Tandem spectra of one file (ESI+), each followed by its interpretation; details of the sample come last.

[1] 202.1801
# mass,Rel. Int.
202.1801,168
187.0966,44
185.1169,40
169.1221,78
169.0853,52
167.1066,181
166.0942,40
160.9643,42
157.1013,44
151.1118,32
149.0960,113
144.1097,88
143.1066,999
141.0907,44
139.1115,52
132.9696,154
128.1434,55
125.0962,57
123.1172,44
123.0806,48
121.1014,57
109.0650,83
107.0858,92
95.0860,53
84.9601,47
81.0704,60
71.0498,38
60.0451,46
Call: Likely formula C11H24NO2 ([M]+, ion C11H24NO2+). Likely class: Organonitrogen compounds. Retention time: 158 s.
Possible structures for C11H24NO2 [M]+ (probability): Hexanoylcholine, CCCCCC(=O)OCC[N+](C)(C)C (0.18) | 2-(2,3-dimethylbutanoyloxy)ethyl-trimethylazanium, CC(C)C(C)C(=O)OCC[N+](C)(C)C (0.04) | not listed (0.78)
Peaks: 202.1801 C11H24NO2+ precursor | 143.1066 C8H15O2+ (C3H9N lost) | 139.1115 C9H15O+ (C2H9NO lost) | 128.1434 C8H18N+ (C3H6O2 lost) | 125.0962 C8H13O+ (C3H11NO lost) | 123.1172 C9H15+ (C2H9NO2 lost) | 121.1014 C9H13+ (C2H11NO2 lost) | 109.0650 C7H9O+ (C4H15NO lost) | 107.0858 C8H11+ (C3H13NO2 lost) | 95.0860 C7H11+ (C4H13NO2 lost) | 81.0704 C6H9+ (C5H15NO2 lost) | 60.0451 C2H6NO+ (C9H18O lost)

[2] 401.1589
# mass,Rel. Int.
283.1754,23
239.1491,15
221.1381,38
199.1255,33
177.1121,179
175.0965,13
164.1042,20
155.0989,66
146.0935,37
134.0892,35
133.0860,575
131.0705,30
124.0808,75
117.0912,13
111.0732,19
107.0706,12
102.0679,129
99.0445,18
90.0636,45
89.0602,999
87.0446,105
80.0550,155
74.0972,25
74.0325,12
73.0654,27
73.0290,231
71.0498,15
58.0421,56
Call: Likely formula C22H24O7 ([M+H]+, ion C22H25O7+). Retention time: 177 s.
Peaks: 177.1121 C8H17O4+ | 133.0860 C6H13O3+ | 89.0602 C4H9O2+ | 87.0446 C4H7O2+ | 73.0290 C3H5O2+

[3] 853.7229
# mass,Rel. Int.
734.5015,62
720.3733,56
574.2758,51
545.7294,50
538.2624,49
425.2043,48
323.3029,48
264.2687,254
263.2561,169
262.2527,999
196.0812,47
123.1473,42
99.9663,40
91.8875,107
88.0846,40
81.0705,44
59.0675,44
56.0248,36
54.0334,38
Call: Best ion formula, uncertain: C50H97N2O8+. This ion alone may not settle the call. Retention time: 458 s.
Peaks: 264.2687 C18H34N+ | 262.2527 C18H32N+ | 196.0812 C6H14NO6+ | 81.0705 C6H9+

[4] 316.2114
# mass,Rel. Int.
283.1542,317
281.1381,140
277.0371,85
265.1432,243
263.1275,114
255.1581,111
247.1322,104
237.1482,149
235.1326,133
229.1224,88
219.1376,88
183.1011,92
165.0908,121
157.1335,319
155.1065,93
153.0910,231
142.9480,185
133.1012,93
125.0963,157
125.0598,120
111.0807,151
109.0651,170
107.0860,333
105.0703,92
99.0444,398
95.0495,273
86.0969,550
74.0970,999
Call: Best ion formula, uncertain: C16H30NO5+. This scan alone may not settle the call. Retention time: 158 s.
Peaks: 237.1482 C14H21O3+ (C2H9NO2 lost) | 235.1326 C14H19O3+ (C2H11NO2 lost) | 219.1376 C14H19O2+ (C2H11NO3 lost) | 183.1011 C10H15O3+ (C6H15NO2 lost) | 165.0908 C10H13O2+ (C6H17NO3 lost) | 155.1065 C9H15O2+ (C7H15NO3 lost) | 153.0910 C9H13O2+ (C7H17NO3 lost) | 133.1012 C10H13+ (C6H17NO5 lost) | 125.0963 C8H13O+ (C8H17NO4 lost) | 125.0598 C7H9O2+ (C9H21NO3 lost) | 111.0807 C7H11O+ | 109.0651 C7H9O+ | 107.0860 C8H11+ | 105.0703 C8H9+ | 99.0444 C5H7O2+ | 95.0495 C6H7O+ | 86.0969 C5H12N+ | 74.0970 C4H12N+

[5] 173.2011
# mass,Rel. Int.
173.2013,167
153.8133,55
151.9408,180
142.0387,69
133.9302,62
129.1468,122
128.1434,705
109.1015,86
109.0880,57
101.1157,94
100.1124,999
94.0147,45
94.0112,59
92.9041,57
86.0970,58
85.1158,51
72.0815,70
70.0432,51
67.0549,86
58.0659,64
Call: Likely formula C10H24N2 ([M+H]+, ion C10H25N2+). Likely class: Organonitrogen compounds. This scan alone may not settle the call. Retention time: 436 s.
Peaks: 173.2013 C10H25N2+ precursor | 128.1434 C8H18N+ (C2H7N lost) | 100.1124 C6H14N+ (C4H11N lost) | 86.0970 C5H12N+ (C5H13N lost) | 72.0815 C4H10N+ (C6H15N lost) | 67.0549 C5H7+ (C5H18N2 lost) | 58.0659 C3H8N+ (C7H17N lost)

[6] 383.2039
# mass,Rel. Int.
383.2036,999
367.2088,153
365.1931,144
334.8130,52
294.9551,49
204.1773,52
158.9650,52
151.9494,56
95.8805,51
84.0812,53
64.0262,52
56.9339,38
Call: Mass differences fit H2O to 365.1931. Fragments with one fitting formula: 84.0812 C5H10N+. Formula: undetermined. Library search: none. Retention time: 154 s.

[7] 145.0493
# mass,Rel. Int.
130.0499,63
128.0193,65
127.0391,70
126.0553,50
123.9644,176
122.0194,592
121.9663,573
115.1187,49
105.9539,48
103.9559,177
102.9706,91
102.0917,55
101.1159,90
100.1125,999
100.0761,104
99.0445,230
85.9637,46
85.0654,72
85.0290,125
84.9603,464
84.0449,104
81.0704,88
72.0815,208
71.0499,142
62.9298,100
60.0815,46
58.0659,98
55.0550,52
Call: The ion is C6H9O4+. Possibly formed in the source. Some main peaks are unassigned, so the spectrum may be mixed. Retention time: 31 s.

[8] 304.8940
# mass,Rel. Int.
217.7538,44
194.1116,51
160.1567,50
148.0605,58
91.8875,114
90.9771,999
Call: Likely inorganic or metal-containing ion. Retention time: 316 s.

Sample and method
Sample origin: Homo sapiens
Instrument: Q Exactive
Study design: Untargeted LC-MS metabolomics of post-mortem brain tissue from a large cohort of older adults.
Sample: material: brain tissue
Study: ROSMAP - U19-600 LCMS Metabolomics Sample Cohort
